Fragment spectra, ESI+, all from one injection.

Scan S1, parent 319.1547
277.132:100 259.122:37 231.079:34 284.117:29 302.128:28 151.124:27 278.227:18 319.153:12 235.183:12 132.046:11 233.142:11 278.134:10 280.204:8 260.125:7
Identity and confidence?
Best ion formula, uncertain: C14H19N6O3+. This scan alone may not settle the call. Estimated probability 0.69. RT = 158 s.
Peaks: 132.046 C8H6NO+ loss of C6H13N5O2; 151.124 C9H15N2+ loss of C5H4N4O3; 231.079 C12H11N2O3+ loss of C2H8N4; 233.142 C12H17N4O+ loss of C2H2N2O2; 259.122 C13H15N4O2+ loss of CH4N2O; 277.132 C13H17N4O3+ loss of CH2N2; 284.117 C14H14N5O2+ loss of H2O + NH3; 302.128 C14H16N5O3+ loss of NH3; 319.153 precursor

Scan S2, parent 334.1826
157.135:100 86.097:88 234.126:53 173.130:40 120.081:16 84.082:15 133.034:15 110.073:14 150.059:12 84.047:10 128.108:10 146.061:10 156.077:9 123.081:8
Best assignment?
Best ion formula, uncertain: C14H28N3O4S+. Estimated probability 0.61. RT = 160 s.
Peaks: 84.082 C5H10N+; 86.097 C5H12N+; 120.081 C8H10N+; 123.081 C8H11O+; 128.108 C7H14NO+; 133.034 C5H9O2S+; 146.061 C9H8NO+ loss of C5H20N2O3S; 150.059 C5H12NO2S+ loss of C9H16N2O2; 156.077 C6H10N3O2+ loss of C8H18O2S; 157.135 C8H17N2O+ loss of C6H11NO3S; 173.130 C8H17N2O2+ loss of C6H11NO2S
Possible structures for C14H27N3O4S [M+H]+ (probability): 0.20 Ala-Ile-Met, CCC(C)C(NC(=O)C(C)N)C(=O)NC(CCSC)C(=O)O; 0.11 Ala-Leu-Met, CSCCC(NC(=O)C(CC(C)C)NC(=O)C(C)N)C(=O)O; 0.09 Leu-Ala-Met, CSCCC(NC(=O)C(C)NC(=O)C(N)CC(C)C)C(=O)O; 0.09 Ile-Ala-Met, CCC(C)C(N)C(=O)NC(C)C(=O)NC(CCSC)C(=O)O; 0.51 none of these

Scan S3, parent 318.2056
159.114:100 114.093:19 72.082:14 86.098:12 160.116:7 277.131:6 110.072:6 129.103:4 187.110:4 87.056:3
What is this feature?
C14H28N3O5+; most likely C14H27N3O5 as [M+H]+. No structure assigned. Class: Carboxylic acids and derivatives. This scan alone may not settle the call. Estimated probability 0.85. RT = 162 s.
Peaks: 72.082 C4H10N+; 86.098 C5H12N+; 110.072 C5H8N3+; 114.093 C6H12NO+; 159.114 C7H15N2O2+ loss of C7H13NO3
Possible structures for C14H27N3O5 [M+H]+ (probability): 0.06 Ser-Val-Leu, CC(C)CC(NC(=O)C(NC(=O)C(N)CO)C(C)C)C(=O)O; 0.04 Ser-Val-Ile, CCC(C)C(NC(=O)C(NC(=O)C(N)CO)C(C)C)C(=O)O; 0.90 none of these

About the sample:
Organism or sample type: Mus musculus
Acquired on: maXis
Study design: Fecal metabolomics of mice to study how APE1 protects the digestive tract from DNA damage initiated by bacterial infection. Mouse groups (wild type, heterozygous, and other genotypes) were sampled at several weeks.
Preparation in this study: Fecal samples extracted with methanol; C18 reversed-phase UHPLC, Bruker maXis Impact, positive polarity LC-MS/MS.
This injection: method: C18 RP-UHPLC, positive mode, maXis Impact; extract: methanol; material: feces
Title: SEED Mouse Fecal
Tags: mouse, fecal, SEED
